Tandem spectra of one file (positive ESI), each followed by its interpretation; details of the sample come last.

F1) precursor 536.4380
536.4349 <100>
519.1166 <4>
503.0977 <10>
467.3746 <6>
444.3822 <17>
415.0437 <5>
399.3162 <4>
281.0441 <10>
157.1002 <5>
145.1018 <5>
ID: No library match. No confident formula. By mass alone: 145.1018 C11H13+. tR 569 s.

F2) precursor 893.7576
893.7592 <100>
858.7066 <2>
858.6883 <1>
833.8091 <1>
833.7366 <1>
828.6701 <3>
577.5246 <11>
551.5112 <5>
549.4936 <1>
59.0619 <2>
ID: The ion is C56H102NaO6+. Another ion of the same compound would help confirm this. tR 636 s.

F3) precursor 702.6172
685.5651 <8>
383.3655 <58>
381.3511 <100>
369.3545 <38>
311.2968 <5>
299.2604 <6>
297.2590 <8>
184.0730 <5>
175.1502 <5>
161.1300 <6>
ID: [M+NH4]+ of C48H76O2; a weak lead is SE 28:1/20:5, CCC=CCC=CCC=CCC=CCC=CCCCC(=O)OC1CCC2(C)C(=CCC3C2CCC2(C)C(C(C)CCC(C)C(C)C)CCC32)C1 or something close to it. Class: Steroids and steroid derivatives. This scan alone may not settle the call. tR 630 s.
Ranked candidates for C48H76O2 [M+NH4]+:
  SE 28:1/20:5, CCC=CCC=CCC=CCC=CCC=CCCCC(=O)OC1CCC2(C)C(=CCC3C2CCC2(C)C(C(C)CCC(C)C(C)C)CCC32)C1, p=0.51
  something else, p=0.49
Peaks:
  m/z 297.2590 C22H33+
  m/z 381.3511 C28H45+
  m/z 383.3655 C28H47+

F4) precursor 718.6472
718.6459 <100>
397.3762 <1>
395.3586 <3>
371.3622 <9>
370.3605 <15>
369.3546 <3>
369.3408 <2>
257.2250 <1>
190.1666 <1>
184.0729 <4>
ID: Likely the lipid CE 22:4 (C49H80O2, [M+NH4]+). tR 635 s.

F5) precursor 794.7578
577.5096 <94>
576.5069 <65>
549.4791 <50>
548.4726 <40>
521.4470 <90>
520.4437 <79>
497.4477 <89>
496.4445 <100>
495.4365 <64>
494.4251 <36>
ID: Tentative composition C50H100NO5+. tR 594 s.

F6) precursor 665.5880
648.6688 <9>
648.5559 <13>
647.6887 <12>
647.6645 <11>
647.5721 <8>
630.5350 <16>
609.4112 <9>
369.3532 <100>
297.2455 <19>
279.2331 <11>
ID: Likely the lipid CE 18:2;O (C45H76O3, [M+H]+). tR 579 s.
Peaks:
  m/z 279.2331 C18H31O2+
  m/z 369.3532 C27H45+
  m/z 647.5721 C45H75O2+ (H2O lost)

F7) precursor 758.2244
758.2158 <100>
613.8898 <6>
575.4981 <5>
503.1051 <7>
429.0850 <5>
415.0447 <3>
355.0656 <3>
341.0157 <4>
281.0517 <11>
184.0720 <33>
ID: Likely siloxane background ion. tR 544 s.

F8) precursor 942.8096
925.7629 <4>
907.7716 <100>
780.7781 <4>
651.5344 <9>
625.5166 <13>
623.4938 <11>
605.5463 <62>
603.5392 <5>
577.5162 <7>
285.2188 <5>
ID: Tentative composition C59H108NO7+. tR 578 s.
Peaks:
  m/z 577.5162 C37H69O4+
  m/z 605.5463 C39H73O4+
  m/z 625.5166 C41H69O4+
  m/z 780.7781 C50H102NO4+ (C9H6O3 lost)
  m/z 907.7716 C59H103O6+ (H2O + NH3 lost)

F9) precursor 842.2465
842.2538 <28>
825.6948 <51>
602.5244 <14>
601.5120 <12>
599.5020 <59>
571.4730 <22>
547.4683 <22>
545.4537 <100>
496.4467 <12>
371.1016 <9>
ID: Likely siloxane background ion. This scan alone may not settle the call. tR 582 s.

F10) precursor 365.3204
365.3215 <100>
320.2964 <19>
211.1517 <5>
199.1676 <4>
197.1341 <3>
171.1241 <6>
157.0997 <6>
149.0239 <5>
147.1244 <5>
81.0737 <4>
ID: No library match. No confident formula. By mass alone: 147.1244 C5H15N4O+. tR 576 s.

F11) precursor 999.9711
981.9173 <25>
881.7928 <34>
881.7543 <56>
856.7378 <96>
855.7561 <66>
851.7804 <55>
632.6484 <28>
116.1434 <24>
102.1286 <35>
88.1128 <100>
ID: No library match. No confident formula. By mass alone: 116.1434 C7H18N+, 102.1286 C6H16N+, 88.1128 C5H14N+. tR 634 s.

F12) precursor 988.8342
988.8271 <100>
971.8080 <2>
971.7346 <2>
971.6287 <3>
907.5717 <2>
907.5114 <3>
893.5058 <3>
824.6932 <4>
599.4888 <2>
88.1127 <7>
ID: Tentative composition C64H110NO6+. tR 593 s.
Peaks:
  m/z 599.4888 C38H65NO4+•
  m/z 824.6932 C53H92O6+•
  m/z 971.8080 C64H107O6+ (NH3 lost)
  m/z 988.8271 C64H110NO6+ (precursor)

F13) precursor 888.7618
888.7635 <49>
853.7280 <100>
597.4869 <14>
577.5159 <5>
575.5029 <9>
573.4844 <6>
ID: Likely formula C55H98O7 ([M+NH4]+, ion C55H102NO7+). Class: Glycerolipids. tR 547 s.
Peaks:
  m/z 573.4844 C37H65O4+
  m/z 575.5029 C37H67O4+
  m/z 577.5159 C37H69O4+
  m/z 853.7280 C55H97O6+ (H2O + NH3 lost)
  m/z 888.7635 C55H102NO7+ (precursor)

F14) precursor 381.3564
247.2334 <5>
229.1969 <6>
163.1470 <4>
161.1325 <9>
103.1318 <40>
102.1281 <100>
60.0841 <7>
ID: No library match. No confident formula. By mass alone: 161.1325 C12H17+, 102.1281 C6H16N+. tR 637 s.

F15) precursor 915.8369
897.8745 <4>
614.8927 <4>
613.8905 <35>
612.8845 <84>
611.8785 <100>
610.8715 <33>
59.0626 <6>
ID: Tentative composition C59H111O6+. Another ion of the same compound would help confirm this. Much of the strong signal is not assigned to this ion. tR 628 s.

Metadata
Sample: run type: pooled QC; method: positive mode QTOF
Study: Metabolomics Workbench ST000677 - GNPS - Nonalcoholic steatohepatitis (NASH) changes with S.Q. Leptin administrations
